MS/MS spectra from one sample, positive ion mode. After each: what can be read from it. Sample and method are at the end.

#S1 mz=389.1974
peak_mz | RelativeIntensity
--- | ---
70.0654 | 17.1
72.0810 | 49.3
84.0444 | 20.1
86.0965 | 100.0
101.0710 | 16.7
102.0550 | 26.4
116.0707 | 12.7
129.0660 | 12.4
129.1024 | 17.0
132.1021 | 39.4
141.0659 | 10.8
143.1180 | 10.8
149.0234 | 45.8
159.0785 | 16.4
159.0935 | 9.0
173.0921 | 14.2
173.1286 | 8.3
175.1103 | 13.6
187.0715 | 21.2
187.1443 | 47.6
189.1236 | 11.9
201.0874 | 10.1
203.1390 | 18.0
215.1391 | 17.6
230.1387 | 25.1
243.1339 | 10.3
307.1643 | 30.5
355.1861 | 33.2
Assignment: Low-mass fragments fit 116.0707 C5H10NO2+, 102.0550 C4H8NO2+, 101.0710 C4H9N2O+, 86.0965 C5H12N+, 84.0444 C4H6NO+, 72.0810 C4H10N+, 70.0654 C4H8N+. Often a marker: 86.0965 (leucine or isoleucine immonium), 84.0444 (glutamate or glutamine fragment), 70.0654 (proline immonium); isomers are possible. tR 85 s.

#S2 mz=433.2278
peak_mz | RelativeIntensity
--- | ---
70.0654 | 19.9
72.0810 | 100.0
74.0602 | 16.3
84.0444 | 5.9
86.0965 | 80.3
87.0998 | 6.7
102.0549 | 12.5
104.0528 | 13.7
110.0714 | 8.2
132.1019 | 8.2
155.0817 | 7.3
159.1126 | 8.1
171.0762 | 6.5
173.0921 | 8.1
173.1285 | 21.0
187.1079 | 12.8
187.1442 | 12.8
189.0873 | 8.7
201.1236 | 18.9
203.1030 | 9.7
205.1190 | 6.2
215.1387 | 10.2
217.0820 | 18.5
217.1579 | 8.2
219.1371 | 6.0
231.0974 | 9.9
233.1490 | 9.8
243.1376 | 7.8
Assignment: Ion C18H33N4O8+, likely [M+H]+ of C18H32N4O8; structure open. tR 86 s.
Peak assignments: 243.1376 C16H19O2+; 233.1490 C10H21N2O4+; 231.0974 C9H15N2O5+; 219.1371 C14H19O2+; 217.1579 C15H21O+; 217.0820 C8H13N2O5+; 215.1387 C10H19N2O3+; 205.1190 C8H17N2O4+; 203.1030 C8H15N2O4+; 201.1236 C9H17N2O3+; 189.0873 C7H13N2O4+; 187.1442 C9H19N2O2+; 187.1079 C8H15N2O3+; 173.1285 C8H17N2O2+; 173.0921 C7H13N2O3+; 171.0762 C7H11N2O3+; 159.1126 C7H15N2O2+; 155.0817 C7H11N2O2+; 132.1019 C6H14NO2+; 110.0714 C5H8N3+; 102.0549 C4H8NO2+; 86.0965 C5H12N+; 84.0444 C4H6NO+; 74.0602 C3H8NO+; 72.0810 C4H10N+; 70.0654 C4H8N+

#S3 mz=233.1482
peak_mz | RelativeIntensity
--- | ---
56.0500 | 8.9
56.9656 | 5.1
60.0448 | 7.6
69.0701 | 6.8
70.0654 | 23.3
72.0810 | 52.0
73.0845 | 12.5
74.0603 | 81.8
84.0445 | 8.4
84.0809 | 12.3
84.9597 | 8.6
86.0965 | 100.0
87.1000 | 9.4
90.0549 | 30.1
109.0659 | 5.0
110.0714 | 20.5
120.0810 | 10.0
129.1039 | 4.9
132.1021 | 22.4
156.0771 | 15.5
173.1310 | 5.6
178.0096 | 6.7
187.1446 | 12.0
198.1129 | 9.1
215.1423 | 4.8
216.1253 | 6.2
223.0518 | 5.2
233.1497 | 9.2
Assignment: [M+H]+ of C10H20N2O4; probably Thr-Ile, CCC(C)C(NC(=O)C(N)C(C)O)C(=O)O or a near isomer. Likely class: Carboxylic acids and derivatives. tR 87 s.
Peak assignments: 233.1497 C10H21N2O4+ (precursor); 198.1129 C10H16NO3+ loss of H2O + NH3; 187.1446 C9H19N2O2+ loss of CH2O2; 132.1021 C6H14NO2+; 120.0810 C8H10N+; 109.0659 C7H9O+; 90.0549 C3H8NO2+; 86.0965 C5H12N+; 84.0809 C5H10N+; 84.0445 C4H6NO+; 74.0603 C3H8NO+; 72.0810 C4H10N+; 70.0654 C4H8N+; 69.0701 C5H9+; 60.0448 C2H6NO+; 56.0500 C3H6N+
Chance of each structure for C10H20N2O4 [M+H]+: Threonylleucine, CC(C)CC(NC(=O)C(N)C(C)O)C(=O)O: 12%; Thr-Ile, CCC(C)C(NC(=O)C(N)C(C)O)C(=O)O: 8%; something else: 80%

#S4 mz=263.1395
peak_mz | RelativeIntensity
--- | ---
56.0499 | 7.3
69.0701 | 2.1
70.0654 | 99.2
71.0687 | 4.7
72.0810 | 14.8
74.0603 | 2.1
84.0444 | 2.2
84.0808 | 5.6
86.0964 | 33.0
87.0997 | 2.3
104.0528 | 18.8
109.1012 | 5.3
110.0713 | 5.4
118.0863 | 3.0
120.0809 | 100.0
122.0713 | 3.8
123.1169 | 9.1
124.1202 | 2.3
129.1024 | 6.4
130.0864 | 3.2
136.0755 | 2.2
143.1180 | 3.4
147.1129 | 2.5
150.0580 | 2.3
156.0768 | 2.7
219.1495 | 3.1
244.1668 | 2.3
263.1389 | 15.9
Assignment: Tentatively Prolylyphenylalanine, O=C(O)C(Cc1ccccc1)NC(=O)C1CCCN1 or a related isomer (C14H18N2O3, [M+H]+). Likely class: Carboxylic acids and derivatives. tR 88 s.
Peak assignments: 263.1389 C14H19N2O3+ (precursor); 129.1024 C6H13N2O+; 123.1169 C9H15+; 120.0809 C8H10N+; 109.1012 C8H13+; 86.0964 C5H12N+; 84.0808 C5H10N+; 72.0810 C4H10N+; 70.0654 C4H8N+; 56.0499 C3H6N+
Chance of each structure for C14H18N2O3 [M+H]+: Prolylyphenylalanine, O=C(O)C(Cc1ccccc1)NC(=O)C1CCCN1: 69%; something else: 31%

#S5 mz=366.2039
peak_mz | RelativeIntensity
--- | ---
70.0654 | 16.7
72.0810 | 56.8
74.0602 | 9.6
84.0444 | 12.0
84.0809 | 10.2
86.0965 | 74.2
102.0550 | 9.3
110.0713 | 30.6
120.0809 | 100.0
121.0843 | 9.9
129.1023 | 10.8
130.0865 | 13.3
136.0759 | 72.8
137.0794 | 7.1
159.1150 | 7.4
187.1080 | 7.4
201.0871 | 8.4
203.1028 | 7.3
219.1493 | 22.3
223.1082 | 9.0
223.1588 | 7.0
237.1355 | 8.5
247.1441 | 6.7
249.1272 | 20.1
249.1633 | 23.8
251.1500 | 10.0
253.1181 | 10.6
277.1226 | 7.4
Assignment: Tentatively Leu-Tyr-Ala, CC(C)CC(N)C(=O)NC(Cc1ccc(O)cc1)C(=O)NC(C)C(=O)O or a related isomer (C18H27N3O5, [M+H]+). tR 89 s.
Peak assignments: 253.1181 C12H17N2O4+; 249.1272 C16H15N3+•; 247.1441 C14H19N2O2+; 223.1082 C11H15N2O3+; 219.1493 C13H19N2O+; 203.1028 C8H15N2O4+; 201.0871 C8H13N2O4+; 187.1080 C8H15N2O3+; 136.0759 C8H10NO+; 130.0865 C6H12NO2+; 129.1023 C6H13N2O+; 120.0809 C8H10N+; 110.0713 C5H8N3+; 102.0550 C4H8NO2+; 86.0965 C5H12N+; 84.0809 C5H10N+; 84.0444 C4H6NO+; 74.0602 C3H8NO+; 72.0810 C4H10N+; 70.0654 C4H8N+
Chance of each structure for C18H27N3O5 [M+H]+: Leu-Tyr-Ala, CC(C)CC(N)C(=O)NC(Cc1ccc(O)cc1)C(=O)NC(C)C(=O)O: 10%; Ile-Tyr-Ala, CCC(C)C(N)C(=O)NC(Cc1ccc(O)cc1)C(=O)NC(C)C(=O)O: 6%; something else: 84%

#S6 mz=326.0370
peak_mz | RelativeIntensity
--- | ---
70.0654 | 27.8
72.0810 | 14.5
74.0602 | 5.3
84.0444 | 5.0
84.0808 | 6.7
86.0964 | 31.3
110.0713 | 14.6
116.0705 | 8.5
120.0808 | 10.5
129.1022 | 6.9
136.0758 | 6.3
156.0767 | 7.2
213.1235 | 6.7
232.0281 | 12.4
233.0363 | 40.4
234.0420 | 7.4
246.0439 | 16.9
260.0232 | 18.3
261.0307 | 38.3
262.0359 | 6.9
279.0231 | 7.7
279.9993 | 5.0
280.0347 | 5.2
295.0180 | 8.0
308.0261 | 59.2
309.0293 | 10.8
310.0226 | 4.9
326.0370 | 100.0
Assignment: Likely Urothion, CSc1c(C(O)CO)sc2nc3nc(N)[nH]c(=O)c3nc12 (C11H11N5O3S2, [M+H]+). Likely class: Pteridines and derivatives. tR 90 s.
Peak assignments: 326.0370 C11H12N5O3S2+ (precursor); 308.0261 C11H10N5O2S2+ loss of H2O; 295.0180 C10H9N5O2S2+•; 279.0231 C10H9N5OS2+•; 261.0307 C10H7N5O2S+•; 260.0232 C10H6N5O2S+ loss of CH6OS; 246.0439 C10H8N5OS+ loss of CH4O2S; 233.0363 C9H7N5OS+•; 232.0281 C9H6N5OS+ loss of C2H6O2S; 136.0758 C8H10NO+; 120.0808 C8H10N+; 110.0713 C5H8N3+; 84.0444 C4H6NO+; 74.0602 C3H8NO+; 70.0654 C4H8N+
Chance of each structure for C11H11N5O3S2 [M+H]+: Urothion, CSc1c(C(O)CO)sc2nc3nc(N)[nH]c(=O)c3nc12: 76%; something else: 24%

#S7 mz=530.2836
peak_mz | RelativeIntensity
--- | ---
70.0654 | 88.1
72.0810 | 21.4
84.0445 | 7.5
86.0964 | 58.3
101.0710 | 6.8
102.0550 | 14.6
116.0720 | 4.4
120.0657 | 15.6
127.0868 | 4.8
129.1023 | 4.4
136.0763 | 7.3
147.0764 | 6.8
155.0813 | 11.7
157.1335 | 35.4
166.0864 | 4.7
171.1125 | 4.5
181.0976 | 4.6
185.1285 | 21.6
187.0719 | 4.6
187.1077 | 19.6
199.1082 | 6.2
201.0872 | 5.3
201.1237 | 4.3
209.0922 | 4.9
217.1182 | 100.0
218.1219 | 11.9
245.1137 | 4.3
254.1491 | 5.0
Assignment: Ion formula probably C23H40N5O9+. This scan alone may not settle the call. tR 91 s.
Peak assignments: 254.1491 C12H20N3O3+; 245.1137 C10H17N2O5+; 217.1182 C9H17N2O4+; 209.0922 C10H13N2O3+; 201.1237 C9H17N2O3+; 201.0872 C8H13N2O4+; 199.1082 C9H15N2O3+; 187.1077 C8H15N2O3+; 187.0719 C7H11N2O4+; 185.1285 C9H17N2O2+; 181.0976 C9H13N2O2+; 171.1125 C8H15N2O2+; 166.0864 C9H12NO2+; 157.1335 C8H17N2O+; 155.0813 C7H11N2O2+; 147.0764 C5H11N2O3+; 136.0763 C8H10NO+; 129.1023 C6H13N2O+; 127.0868 C6H11N2O+; 120.0657 C4H10NO3+; 102.0550 C4H8NO2+; 101.0710 C4H9N2O+; 86.0964 C5H12N+; 84.0445 C4H6NO+; 72.0810 C4H10N+; 70.0654 C4H8N+

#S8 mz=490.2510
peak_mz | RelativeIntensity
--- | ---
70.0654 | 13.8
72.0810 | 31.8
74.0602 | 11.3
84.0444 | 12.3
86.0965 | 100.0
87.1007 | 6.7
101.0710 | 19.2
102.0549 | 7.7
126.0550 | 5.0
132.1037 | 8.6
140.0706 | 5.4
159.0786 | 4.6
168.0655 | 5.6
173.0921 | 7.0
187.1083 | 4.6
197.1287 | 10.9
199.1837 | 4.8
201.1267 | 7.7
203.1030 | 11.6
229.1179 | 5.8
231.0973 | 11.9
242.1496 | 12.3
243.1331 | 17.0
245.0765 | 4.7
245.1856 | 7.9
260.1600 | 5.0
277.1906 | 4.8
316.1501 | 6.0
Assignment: Low-mass fragments fit 102.0549 C4H8NO2+, 101.0710 C4H9N2O+, 86.0965 C5H12N+, 84.0444 C4H6NO+, 74.0602 C3H8NO+, 72.0810 C4H10N+, 70.0654 C4H8N+. Often a marker: 86.0965 (leucine or isoleucine immonium); isomers are possible. tR 91 s.

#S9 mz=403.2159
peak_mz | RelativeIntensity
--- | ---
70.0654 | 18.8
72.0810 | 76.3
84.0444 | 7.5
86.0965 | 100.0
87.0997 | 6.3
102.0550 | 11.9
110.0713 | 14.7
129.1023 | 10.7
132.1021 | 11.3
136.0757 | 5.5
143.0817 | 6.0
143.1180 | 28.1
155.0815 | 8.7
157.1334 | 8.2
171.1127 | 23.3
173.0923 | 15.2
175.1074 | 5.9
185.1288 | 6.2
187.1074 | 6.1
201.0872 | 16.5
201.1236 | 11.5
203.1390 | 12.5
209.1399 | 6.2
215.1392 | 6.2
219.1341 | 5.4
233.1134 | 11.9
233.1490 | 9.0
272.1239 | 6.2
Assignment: Ion C17H31N4O7+, likely [M+H]+ of C17H30N4O7; structure open. tR 91 s.
Peak assignments: 272.1239 C11H18N3O5+; 233.1490 C10H21N2O4+; 233.1134 C9H17N2O5+; 219.1341 C9H19N2O4+; 215.1392 C10H19N2O3+; 203.1390 C9H19N2O3+; 201.1236 C9H17N2O3+; 201.0872 C8H13N2O4+; 187.1074 C8H15N2O3+; 185.1288 C9H17N2O2+; 175.1074 C7H15N2O3+; 173.0923 C7H13N2O3+; 171.1127 C8H15N2O2+; 157.1334 C8H17N2O+; 155.0815 C7H11N2O2+; 143.1180 C7H15N2O+; 143.0817 C6H11N2O2+; 136.0757 C8H10NO+; 132.1021 C6H14NO2+; 129.1023 C6H13N2O+; 110.0713 C5H8N3+; 102.0550 C4H8NO2+; 86.0965 C5H12N+; 84.0444 C4H6NO+; 72.0810 C4H10N+; 70.0654 C4H8N+

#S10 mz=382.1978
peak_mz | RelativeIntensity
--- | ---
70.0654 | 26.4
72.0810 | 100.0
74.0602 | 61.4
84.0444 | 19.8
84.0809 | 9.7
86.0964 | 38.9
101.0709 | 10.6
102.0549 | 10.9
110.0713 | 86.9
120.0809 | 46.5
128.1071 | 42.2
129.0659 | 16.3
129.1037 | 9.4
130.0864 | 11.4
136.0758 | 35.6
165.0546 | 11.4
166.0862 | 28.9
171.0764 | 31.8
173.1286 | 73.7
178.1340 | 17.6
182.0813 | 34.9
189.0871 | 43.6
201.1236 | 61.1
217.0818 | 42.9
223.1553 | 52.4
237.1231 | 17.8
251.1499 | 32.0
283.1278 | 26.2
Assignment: Tentatively Val-Thr-Tyr, CC(C)C(N)C(=O)NC(C(=O)NC(Cc1ccc(O)cc1)C(=O)O)C(C)O or a related isomer (C18H27N3O6, [M+H]+). This scan alone may not settle the call. tR 92 s.
Peak assignments: 283.1278 C13H19N2O5+ loss of C5H9NO; 251.1499 C11H23O6+; 237.1231 C12H17N2O3+; 223.1553 C10H23O5+; 217.0818 C8H13N2O5+; 201.1236 C9H17N2O3+; 189.0871 C7H13N2O4+; 182.0813 C9H12NO3+; 178.1340 C10H16N3+; 173.1286 C8H17N2O2+; 171.0764 C7H11N2O3+; 166.0862 C9H12NO2+; 165.0546 C9H9O3+; 136.0758 C8H10NO+; 130.0864 C6H12NO2+; 129.0659 C5H9N2O2+; 128.1071 C7H14NO+; 120.0809 C8H10N+; 110.0713 C5H8N3+; 102.0549 C4H8NO2+; 101.0709 C4H9N2O+; 86.0964 C5H12N+; 84.0809 C5H10N+; 84.0444 C4H6NO+; 74.0602 C3H8NO+; 72.0810 C4H10N+; 70.0654 C4H8N+
Chance of each structure for C18H27N3O6 [M+H]+: Val-Thr-Tyr, CC(C)C(N)C(=O)NC(C(=O)NC(Cc1ccc(O)cc1)C(=O)O)C(C)O: 8%; Thr-Val-Tyr, CC(C)C(NC(=O)C(N)C(C)O)C(=O)NC(Cc1ccc(O)cc1)C(=O)O: 4%; something else: 88%

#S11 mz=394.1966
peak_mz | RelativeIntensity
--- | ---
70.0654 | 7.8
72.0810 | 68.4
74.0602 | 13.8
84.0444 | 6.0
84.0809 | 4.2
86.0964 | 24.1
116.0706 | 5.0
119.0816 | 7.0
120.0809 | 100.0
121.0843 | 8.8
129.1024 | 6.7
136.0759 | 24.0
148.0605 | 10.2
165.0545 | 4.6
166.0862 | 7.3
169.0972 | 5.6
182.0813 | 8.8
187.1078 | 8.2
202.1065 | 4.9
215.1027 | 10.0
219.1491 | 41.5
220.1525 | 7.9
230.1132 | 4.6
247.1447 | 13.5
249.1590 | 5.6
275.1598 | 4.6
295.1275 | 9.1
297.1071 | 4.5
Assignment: Tentatively Val-Phe-Glu, CC(C)C(N)C(=O)NC(Cc1ccccc1)C(=O)NC(CCC(=O)O)C(=O)O or a related isomer (C19H27N3O6, [M+H]+). tR 92 s.
Peak assignments: 297.1071 C13H17N2O6+ loss of C6H11N; 295.1275 C14H19N2O5+ loss of C5H9NO; 275.1598 C12H23N2O5+; 249.1590 C14H21N2O2+; 247.1447 C14H19N2O2+; 230.1132 C9H16N3O4+; 219.1491 C13H19N2O+; 215.1027 C9H15N2O4+; 202.1065 C9H16NO4+; 187.1078 C8H15N2O3+; 182.0813 C9H12NO3+; 169.0972 C8H13N2O2+; 166.0862 C9H12NO2+; 165.0545 C9H9O3+; 148.0605 C5H10NO4+; 136.0759 C8H10NO+; 129.1024 C6H13N2O+; 120.0809 C8H10N+; 119.0816 C4H11N2O2+; 116.0706 C5H10NO2+; 86.0964 C5H12N+; 84.0809 C5H10N+; 84.0444 C4H6NO+; 74.0602 C3H8NO+; 72.0810 C4H10N+; 70.0654 C4H8N+
Chance of each structure for C19H27N3O6 [M+H]+: Val-Phe-Glu, CC(C)C(N)C(=O)NC(Cc1ccccc1)C(=O)NC(CCC(=O)O)C(=O)O: 55%; something else: 45%

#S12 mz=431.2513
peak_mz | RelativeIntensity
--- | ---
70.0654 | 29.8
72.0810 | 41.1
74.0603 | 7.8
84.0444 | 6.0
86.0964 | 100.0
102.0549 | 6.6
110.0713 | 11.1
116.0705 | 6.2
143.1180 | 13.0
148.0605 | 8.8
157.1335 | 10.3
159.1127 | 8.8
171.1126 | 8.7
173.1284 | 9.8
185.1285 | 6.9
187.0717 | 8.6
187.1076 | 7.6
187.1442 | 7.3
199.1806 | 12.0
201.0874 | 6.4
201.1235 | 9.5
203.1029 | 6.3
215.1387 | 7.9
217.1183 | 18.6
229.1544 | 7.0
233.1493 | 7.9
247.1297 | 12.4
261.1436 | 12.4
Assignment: Tentatively CCC(C)C(N)C(=O)NC(C)C(=O)NC(C(=O)NC(CCC(=O)O)C(=O)O)C(C)C or a related isomer (C19H34N4O7, [M+H]+). tR 93 s.
Peak assignments: 261.1436 C11H21N2O5+; 247.1297 C10H19N2O5+; 233.1493 C10H21N2O4+; 229.1544 C11H21N2O3+; 217.1183 C9H17N2O4+; 215.1387 C10H19N2O3+; 203.1029 C8H15N2O4+; 201.1235 C9H17N2O3+; 201.0874 C8H13N2O4+; 199.1806 C11H23N2O+; 187.1442 C9H19N2O2+; 187.1076 C8H15N2O3+; 187.0717 C7H11N2O4+; 185.1285 C9H17N2O2+; 173.1284 C8H17N2O2+; 171.1126 C8H15N2O2+; 159.1127 C7H15N2O2+; 157.1335 C8H17N2O+; 148.0605 C5H10NO4+; 143.1180 C7H15N2O+; 116.0705 C5H10NO2+; 110.0713 C5H8N3+; 102.0549 C4H8NO2+; 86.0964 C5H12N+; 84.0444 C4H6NO+; 74.0603 C3H8NO+; 72.0810 C4H10N+; 70.0654 C4H8N+

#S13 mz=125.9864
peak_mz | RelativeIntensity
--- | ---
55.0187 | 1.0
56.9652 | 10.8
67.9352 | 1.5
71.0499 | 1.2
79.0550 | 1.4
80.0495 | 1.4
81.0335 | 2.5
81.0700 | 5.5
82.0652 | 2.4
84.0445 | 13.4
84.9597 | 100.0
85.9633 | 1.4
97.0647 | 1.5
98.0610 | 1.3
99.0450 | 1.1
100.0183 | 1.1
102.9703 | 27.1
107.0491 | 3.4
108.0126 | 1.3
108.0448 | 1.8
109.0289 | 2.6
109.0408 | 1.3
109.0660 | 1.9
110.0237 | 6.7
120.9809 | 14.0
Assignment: Likely calcium adduct ion: CaC3H4NO2+. tR 94 s.

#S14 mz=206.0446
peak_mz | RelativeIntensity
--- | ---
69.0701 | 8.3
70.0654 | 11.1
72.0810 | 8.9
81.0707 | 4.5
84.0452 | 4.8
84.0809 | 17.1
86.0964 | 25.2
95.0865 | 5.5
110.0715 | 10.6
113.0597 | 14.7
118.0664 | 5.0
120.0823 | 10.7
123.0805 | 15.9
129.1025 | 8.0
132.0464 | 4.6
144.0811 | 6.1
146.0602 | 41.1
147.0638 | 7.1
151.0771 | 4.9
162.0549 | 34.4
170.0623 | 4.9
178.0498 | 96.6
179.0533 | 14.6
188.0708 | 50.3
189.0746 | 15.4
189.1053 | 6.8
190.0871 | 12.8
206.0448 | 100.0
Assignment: The ion is C10H8NO4+. This scan alone may not settle the call. tR 94 s.

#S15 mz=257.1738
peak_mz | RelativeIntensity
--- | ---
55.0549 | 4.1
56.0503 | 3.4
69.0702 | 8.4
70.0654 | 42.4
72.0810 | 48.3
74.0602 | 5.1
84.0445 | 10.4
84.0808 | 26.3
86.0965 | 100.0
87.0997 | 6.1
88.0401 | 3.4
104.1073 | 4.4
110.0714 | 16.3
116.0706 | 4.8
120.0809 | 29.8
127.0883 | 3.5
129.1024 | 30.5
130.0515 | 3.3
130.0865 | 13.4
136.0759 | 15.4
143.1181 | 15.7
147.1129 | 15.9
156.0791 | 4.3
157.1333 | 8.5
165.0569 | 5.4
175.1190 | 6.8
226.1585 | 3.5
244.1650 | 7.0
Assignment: Low-mass fragments fit 120.0809 C8H10N+, 86.0965 C5H12N+, 84.0808 C5H10N+, 72.0810 C4H10N+, 70.0654 C4H8N+, 69.0702 C5H9+. Often a marker: 120.0809 (phenylalanine immonium), 86.0965 (leucine or isoleucine immonium), 84.0808 (lysine or pipecolate immonium); isomers are possible. tR 95 s.

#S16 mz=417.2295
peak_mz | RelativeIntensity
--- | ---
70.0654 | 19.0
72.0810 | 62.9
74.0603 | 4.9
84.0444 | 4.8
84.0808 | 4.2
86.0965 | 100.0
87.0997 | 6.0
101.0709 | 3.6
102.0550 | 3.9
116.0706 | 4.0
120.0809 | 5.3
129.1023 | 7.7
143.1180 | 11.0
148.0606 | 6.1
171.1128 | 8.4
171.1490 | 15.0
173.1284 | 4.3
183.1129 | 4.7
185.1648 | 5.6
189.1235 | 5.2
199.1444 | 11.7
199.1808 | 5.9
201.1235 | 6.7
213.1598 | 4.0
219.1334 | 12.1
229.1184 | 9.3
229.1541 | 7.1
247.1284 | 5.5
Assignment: Low-mass fragments fit 120.0809 C8H10N+, 86.0965 C5H12N+, 72.0810 C4H10N+, 70.0654 C4H8N+. Often a marker: 86.0965 (leucine or isoleucine immonium), 70.0654 (proline immonium); isomers are possible. tR 96 s.

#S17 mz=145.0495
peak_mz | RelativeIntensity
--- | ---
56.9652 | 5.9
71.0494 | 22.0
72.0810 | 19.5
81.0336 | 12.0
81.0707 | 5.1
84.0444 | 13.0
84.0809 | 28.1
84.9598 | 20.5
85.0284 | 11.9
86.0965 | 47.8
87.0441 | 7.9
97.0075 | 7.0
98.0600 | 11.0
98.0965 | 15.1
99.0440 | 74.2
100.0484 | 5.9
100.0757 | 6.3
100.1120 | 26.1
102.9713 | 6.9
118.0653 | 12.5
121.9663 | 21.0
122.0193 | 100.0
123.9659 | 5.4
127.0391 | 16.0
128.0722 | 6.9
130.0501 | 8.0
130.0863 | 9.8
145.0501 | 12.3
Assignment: Precursor loses H2O to 127.0391, CH2O2 to 99.0440, CH2O2 + H2O to 81.0336, C2H2O3 to 71.0494. Low-mass fragments fit 87.0441 C4H7O2+, 85.0284 C4H5O2+, 84.0444 C4H6NO+. tR 97 s.

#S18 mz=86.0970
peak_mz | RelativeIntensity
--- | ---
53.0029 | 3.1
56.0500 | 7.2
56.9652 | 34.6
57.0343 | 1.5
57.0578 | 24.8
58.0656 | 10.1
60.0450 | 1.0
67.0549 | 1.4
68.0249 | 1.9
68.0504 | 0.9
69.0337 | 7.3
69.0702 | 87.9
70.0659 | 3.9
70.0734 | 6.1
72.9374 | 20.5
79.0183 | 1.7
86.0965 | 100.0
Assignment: Ion C5H12N+, likely [M+H]+ of C5H11N; structure open. tR 97 s.
Peak assignments: 86.0965 C5H12N+ (precursor); 70.0659 C4H8N+ loss of CH4; 69.0702 C5H9+ loss of NH3; 58.0656 C3H8N+ loss of C2H4; 56.0500 C3H6N+ loss of C2H6
Chance of each structure for C5H11N [M+H]+: Piperidine, C1CCNCC1: 16%; pentan-2-imine, CCCC(C)=N: 7%; something else: 77%

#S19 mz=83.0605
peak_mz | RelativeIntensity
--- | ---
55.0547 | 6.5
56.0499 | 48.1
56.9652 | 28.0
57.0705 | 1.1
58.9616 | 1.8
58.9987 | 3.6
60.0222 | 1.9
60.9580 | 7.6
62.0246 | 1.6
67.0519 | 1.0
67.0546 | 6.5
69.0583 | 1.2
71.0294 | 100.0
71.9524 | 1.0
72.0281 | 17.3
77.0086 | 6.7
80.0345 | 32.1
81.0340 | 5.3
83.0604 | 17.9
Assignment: Ion formula probably C4H7N2+. This spectrum alone may not be enough to confirm it. Some main peaks are unassigned, so the spectrum may be mixed. tR 98 s.

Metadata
Source: Mus musculus
Acquired on: Q-Exactive
Preparation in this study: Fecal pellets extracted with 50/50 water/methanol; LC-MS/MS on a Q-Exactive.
Medium: high-fat diet
Dose: 6 weeks
Genotype: LDLR knockout
Cage: 8
Latitude and longitude as deposited: 32.84 N, 117.26 W
Treatment: room air control
Setting: On counter
Extract: 50/50 water/methanol
Material: feces
Time: collection 3
Dataset: Mouse Fecal Metabolites
